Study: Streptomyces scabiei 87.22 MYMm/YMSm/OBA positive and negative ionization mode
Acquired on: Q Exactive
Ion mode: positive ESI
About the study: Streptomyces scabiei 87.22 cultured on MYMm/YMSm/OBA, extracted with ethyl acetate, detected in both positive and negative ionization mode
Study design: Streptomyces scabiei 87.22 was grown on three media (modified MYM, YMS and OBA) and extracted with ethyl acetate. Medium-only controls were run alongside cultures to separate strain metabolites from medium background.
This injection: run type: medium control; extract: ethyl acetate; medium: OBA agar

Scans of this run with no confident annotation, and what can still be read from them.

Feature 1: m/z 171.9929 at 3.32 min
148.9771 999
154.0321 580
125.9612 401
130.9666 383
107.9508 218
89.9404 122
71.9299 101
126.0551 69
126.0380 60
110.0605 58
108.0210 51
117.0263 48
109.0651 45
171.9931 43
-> Reads as inorganic or metal-containing ion.

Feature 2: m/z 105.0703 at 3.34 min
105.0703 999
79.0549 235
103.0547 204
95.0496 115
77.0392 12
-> Ion formula C8H9+; adduct and structure open.

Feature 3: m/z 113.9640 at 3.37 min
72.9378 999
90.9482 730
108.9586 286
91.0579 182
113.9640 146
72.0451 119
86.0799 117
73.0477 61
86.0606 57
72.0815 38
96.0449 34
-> Likely iron adduct ion: FeC2H4NO+.

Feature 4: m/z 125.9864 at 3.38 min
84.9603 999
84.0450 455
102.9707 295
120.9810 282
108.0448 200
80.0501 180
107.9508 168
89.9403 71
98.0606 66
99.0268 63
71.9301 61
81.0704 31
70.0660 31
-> Likely calcium adduct ion: CaC3H4NO2+.

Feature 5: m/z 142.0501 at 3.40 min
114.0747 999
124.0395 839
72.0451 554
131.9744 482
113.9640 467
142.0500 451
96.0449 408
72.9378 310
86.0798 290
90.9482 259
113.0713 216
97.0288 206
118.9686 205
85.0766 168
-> Ion formula C6H8NO3+; adduct and structure open. May be an in-source fragment. Much of the strong signal is not assigned to this ion.

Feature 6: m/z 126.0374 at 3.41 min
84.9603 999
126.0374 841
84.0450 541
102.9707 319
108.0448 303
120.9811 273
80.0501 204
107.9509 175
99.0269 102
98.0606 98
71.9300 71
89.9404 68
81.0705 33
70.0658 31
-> Losses from the precursor: HCN to 99.0269. No formula scored well. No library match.

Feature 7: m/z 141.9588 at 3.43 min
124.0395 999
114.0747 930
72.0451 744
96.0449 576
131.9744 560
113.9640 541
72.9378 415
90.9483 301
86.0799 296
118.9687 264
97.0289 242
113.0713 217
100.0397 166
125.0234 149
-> Losses from the precursor: CO to 113.9640. No formula scored well. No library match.

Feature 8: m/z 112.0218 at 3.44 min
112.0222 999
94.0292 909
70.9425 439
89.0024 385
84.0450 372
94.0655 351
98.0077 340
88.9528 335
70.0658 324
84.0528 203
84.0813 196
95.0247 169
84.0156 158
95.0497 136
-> No formula scored well. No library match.

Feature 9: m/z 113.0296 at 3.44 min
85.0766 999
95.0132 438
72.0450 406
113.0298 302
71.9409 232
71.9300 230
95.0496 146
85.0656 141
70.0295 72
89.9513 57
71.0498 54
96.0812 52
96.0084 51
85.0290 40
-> No formula scored well. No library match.

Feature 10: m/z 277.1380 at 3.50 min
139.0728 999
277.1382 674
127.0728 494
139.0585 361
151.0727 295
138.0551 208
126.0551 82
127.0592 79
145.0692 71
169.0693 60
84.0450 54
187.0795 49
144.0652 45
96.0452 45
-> The ion at 139.0728 would be the monomer if this is a proton-bound dimer. Fragments with one fitting formula: 126.0551 C6H8NO2+, 84.0450 C4H6NO+. No formula scored well. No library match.

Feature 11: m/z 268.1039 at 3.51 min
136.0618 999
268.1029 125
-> C10H14N5O4+; most likely C10H13N5O4 as [M+H]+. No structure assigned.
Chance of each structure for C10H13N5O4 [M+H]+: 2-(hydroxymethyl)-5-(2-imino-1H-purin-9-yl)oxolane-3,4-diol, N=c1nc2c(c[nH]1)ncn2C1OC(CO)C(O)C1O (16%); Adenosine, Nc1ncnc2c1ncn2C1OC(CO)C(O)C1O (9%); 2-(6-aminopurin-9-yl)-5-methoxyoxolane-3,4-diol, COC1OC(n2cnc3c(N)ncnc32)C(O)C1O (9%); not listed (66%)
Annotated peaks: 268.1029 precursor; 136.0618 C5H6N5+

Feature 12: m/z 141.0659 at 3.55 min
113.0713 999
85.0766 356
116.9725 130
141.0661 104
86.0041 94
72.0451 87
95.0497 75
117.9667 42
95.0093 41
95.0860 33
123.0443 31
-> C6H9N2O2+; most likely C6H8N2O2 as [M+H]+. No structure assigned.
Annotated peaks: 141.0661 precursor; 113.0713 C5H9N2O+ (loss of CO); 85.0766 C4H9N2+ (loss of C2O2); 72.0451 C3H6NO+ (loss of C3H3NO)

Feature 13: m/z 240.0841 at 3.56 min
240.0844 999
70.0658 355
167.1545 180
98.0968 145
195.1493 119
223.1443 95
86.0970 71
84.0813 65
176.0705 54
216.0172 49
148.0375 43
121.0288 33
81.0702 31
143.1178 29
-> Fragments with one fitting formula: 98.0968 C6H12N+, 86.0970 C5H12N+, 84.0813 C5H10N+, 81.0702 C6H9+. No formula scored well. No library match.

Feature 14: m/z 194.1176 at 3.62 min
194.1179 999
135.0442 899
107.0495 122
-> Tentatively (4-carboxyphenyl)methyl-trimethylazanium, C[N+](C)(C)Cc1ccc(C(=O)O)cc1 or a related isomer (C11H16NO2, [M]+).
Chance of each structure for C11H16NO2 [M]+: (4-carboxyphenyl)methyl-trimethylazanium, C[N+](C)(C)Cc1ccc(C(=O)O)cc1 (45%); (3-carboxyphenyl)methyl-trimethylazanium, C[N+](C)(C)Cc1cccc(C(=O)O)c1 (6%); not listed (49%)
Annotated peaks: 194.1179 precursor; 135.0442 C8H7O2+ (loss of C3H9N); 107.0495 C7H7O+ (loss of C4H9NO)

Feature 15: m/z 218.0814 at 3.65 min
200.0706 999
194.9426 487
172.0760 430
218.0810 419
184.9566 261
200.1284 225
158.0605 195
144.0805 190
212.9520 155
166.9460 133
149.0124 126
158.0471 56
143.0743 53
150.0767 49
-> C12H12NO3+; most likely C12H11NO3 as [M+H]+. No structure assigned.
Annotated peaks: 218.0810 precursor; 200.0706 C12H10NO2+ (loss of H2O); 172.0760 C11H10NO+ (loss of CH2O2); 158.0605 C10H8NO+ (loss of C2H4O2); 144.0805 C10H10N+ (loss of C2H2O3)

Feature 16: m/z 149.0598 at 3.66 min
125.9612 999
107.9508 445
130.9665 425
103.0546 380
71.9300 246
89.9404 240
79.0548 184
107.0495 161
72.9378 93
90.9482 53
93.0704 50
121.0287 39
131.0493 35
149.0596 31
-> C9H9O2+; most likely C9H8O2 as [M+H]+. No structure assigned. Much of the strong signal is not assigned to this ion.

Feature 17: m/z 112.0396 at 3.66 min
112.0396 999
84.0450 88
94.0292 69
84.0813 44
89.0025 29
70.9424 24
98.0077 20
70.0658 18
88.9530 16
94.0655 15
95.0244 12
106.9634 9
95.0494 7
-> C5H6NO2+; most likely C5H5NO2 as [M+H]+. No structure assigned.

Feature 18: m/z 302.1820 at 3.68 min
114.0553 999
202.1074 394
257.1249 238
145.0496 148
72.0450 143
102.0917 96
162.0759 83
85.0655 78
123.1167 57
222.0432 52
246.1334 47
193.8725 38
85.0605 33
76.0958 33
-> Losses from the precursor: C2H7N to 257.1249. Fragments with one fitting formula: 123.1167 C9H15+, 102.0917 C5H12NO+. No formula scored well. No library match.

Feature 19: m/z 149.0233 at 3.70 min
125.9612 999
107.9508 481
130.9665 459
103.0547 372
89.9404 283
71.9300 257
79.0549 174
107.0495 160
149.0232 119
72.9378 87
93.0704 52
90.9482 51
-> Reads as inorganic or metal-containing ion.

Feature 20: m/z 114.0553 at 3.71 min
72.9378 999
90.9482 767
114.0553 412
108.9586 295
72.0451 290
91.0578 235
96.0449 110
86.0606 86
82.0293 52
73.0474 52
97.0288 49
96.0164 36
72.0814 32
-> Ion formula C5H8NO2+; adduct and structure open. A better scan would help confirm this. Much of the strong signal is not assigned to this ion.

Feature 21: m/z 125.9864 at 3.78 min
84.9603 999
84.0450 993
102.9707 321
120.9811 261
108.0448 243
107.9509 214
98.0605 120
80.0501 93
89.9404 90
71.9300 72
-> Likely calcium adduct ion: CaC3H4NO2+.

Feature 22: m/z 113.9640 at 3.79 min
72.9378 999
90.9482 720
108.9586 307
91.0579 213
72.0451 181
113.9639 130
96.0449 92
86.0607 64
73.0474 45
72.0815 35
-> Likely iron adduct ion: FeC2H4NO+.

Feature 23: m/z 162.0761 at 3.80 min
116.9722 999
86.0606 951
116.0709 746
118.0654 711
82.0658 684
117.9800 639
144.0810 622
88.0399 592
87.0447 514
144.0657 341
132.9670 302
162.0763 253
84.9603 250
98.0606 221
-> Ion formula C6H12NO4+; adduct and structure open. Another ion of the same compound would help confirm this.

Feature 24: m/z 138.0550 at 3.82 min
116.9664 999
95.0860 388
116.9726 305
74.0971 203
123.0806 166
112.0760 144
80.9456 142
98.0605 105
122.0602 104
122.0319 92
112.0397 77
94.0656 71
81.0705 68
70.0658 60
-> Tentative composition C7H8NO2+. Much of the strong signal is not assigned to this ion.

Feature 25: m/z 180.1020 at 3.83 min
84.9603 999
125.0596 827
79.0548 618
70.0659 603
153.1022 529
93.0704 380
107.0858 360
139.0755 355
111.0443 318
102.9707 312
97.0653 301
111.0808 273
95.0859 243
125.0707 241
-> Tentative composition C10H14NO2+.
Annotated peaks: 139.0755 C8H11O2+ (loss of C2H3N); 125.0596 C7H9O2+ (loss of C3H5N); 111.0808 C7H11O+ (loss of C3H3NO); 111.0443 C6H7O2+ (loss of C4H7N); 107.0858 C8H11+ (loss of C2H3NO2); 97.0653 C6H9O+ (loss of C4H5NO); 95.0859 C7H11+ (loss of C3H3NO2); 93.0704 C7H9+ (loss of C3H5NO2); 79.0548 C6H7+; 70.0659 C4H8N+

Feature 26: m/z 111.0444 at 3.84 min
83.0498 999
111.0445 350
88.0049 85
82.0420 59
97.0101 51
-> C6H7O2+; most likely C6H6O2 as [M+H]+. No structure assigned.
Chance of each structure for C6H6O2 [M+H]+: Hydroquinone, Oc1ccc(O)cc1 (9%); Resorcinol, Oc1cccc(O)c1 (6%); Catechol, Oc1ccccc1O (6%); 5-Methylfurfural, Cc1ccc(C=O)o1 (4%); not listed (75%)
Annotated peaks: 111.0445 precursor; 83.0498 C5H7O+ (loss of CO)

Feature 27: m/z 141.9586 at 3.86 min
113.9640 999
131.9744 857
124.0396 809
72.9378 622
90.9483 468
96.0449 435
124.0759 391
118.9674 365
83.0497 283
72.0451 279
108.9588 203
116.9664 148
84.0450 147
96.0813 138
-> Reads as inorganic or metal-containing ion.

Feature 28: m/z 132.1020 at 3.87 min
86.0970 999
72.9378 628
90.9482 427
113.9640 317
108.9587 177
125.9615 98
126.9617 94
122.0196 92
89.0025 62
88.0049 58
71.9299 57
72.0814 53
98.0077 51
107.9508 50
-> C6H14NO2+; most likely C6H13NO2 as [M+H]+. No structure assigned. Much of the strong signal is not assigned to this ion.

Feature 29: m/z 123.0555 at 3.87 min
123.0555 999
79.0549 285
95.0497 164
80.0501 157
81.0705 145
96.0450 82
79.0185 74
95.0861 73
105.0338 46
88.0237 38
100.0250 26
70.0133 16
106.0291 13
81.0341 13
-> Ion formula C6H7N2O+; adduct and structure open.
